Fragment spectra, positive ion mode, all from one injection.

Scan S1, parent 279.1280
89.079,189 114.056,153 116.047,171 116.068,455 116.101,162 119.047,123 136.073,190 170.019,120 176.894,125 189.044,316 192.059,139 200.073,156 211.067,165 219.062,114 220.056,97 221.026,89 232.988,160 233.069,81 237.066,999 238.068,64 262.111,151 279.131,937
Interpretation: Precursor loses C5H8 to 211.067. By mass alone: 114.056 C5H8NO2+. RT 68 s.

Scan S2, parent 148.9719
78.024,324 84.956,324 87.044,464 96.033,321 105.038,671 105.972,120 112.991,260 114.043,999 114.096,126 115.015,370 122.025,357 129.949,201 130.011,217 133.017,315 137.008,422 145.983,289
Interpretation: Precursor loses CH2O2 + H2O to 84.956. RT 69 s.

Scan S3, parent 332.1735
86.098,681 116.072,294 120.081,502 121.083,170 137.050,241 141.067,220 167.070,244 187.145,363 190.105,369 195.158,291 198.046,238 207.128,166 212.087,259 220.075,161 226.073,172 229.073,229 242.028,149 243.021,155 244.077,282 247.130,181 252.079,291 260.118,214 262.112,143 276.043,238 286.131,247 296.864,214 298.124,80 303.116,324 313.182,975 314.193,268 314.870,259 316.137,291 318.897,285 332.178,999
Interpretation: Precursor loses C2H6O to 286.131. By mass alone: 116.072 C5H10NO2+, 86.098 C5H12N+. RT 125 s.

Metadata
Organism or sample type: Homo sapiens
Acquired on: maXis
Run details: method: C18 reverse phase, ESI positive, maXis; clinical group: healthy; material: facial skin swab; extract: ethanol-water 1:1
Dataset: Shiseido skin samples
Keywords: skin, beauty products
